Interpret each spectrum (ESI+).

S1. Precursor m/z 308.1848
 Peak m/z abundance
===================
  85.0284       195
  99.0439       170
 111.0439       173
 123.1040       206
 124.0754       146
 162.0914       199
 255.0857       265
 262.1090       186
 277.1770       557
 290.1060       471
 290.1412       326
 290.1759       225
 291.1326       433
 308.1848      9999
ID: Fragments with one fitting formula: 124.0754 C7H10NO+, 111.0439 C6H7O2+, 99.0439 C5H7O2+, 85.0284 C4H5O2+. Retention 1.2 min.

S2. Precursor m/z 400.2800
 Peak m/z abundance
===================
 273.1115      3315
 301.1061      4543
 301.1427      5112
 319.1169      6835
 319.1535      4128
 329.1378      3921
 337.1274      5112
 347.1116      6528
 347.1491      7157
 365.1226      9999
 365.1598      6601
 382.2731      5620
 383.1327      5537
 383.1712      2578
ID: Not annotated. Retention 4.2 min.

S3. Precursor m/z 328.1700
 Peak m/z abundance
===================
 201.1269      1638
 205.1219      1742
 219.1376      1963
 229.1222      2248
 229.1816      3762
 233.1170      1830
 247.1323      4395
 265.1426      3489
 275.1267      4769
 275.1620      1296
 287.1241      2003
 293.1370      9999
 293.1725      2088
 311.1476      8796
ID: Unknown. Retention 5.7 min.

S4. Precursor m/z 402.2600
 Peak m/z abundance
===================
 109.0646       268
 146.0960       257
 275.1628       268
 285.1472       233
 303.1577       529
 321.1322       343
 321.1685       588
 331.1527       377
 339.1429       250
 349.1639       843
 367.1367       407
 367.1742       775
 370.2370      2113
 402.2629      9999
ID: Fragments with one fitting formula: 146.0960 C10H12N+, 109.0646 C7H9O+. Retention 5.9 min.

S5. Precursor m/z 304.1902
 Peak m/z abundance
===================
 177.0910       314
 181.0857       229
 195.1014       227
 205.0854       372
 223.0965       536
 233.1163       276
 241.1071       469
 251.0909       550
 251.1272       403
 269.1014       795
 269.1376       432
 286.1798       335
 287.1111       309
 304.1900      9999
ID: Reads as calcium adduct ion (CaC12H30N3O3+). Retention 3.7 min.

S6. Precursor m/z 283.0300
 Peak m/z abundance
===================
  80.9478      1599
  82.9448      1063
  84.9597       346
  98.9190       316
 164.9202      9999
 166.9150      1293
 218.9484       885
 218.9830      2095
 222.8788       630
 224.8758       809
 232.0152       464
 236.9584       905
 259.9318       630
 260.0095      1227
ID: Likely inorganic or metal-containing ion. Retention 0.6 min.

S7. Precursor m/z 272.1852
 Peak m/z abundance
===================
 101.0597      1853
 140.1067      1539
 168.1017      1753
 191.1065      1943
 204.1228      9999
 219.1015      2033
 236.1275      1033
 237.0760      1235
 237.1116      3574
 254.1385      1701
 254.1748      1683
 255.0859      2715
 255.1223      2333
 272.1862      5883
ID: Best ion formula, uncertain: C14H26NO4+. A better scan would help confirm this. Retention 3.4 min.
Peaks: 101.0597 = C5H9O2+; 140.1067 = C8H14NO+; 168.1017 = C9H14NO2+; 191.1065 = C12H15O2+ (loss of C2H11NO2); 204.1228 = C9H18NO4+ (loss of C5H8); 254.1748 = C14H24NO3+ (loss of H2O); 272.1862 = C14H26NO4+ (precursor)

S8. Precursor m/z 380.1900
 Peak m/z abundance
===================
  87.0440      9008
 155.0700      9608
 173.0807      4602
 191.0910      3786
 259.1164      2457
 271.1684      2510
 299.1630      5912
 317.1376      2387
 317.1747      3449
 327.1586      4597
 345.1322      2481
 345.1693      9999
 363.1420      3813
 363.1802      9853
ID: Composition C16H30NO9+; not identified further. Much of the strong signal is not assigned to this ion. Retention 6.2 min.
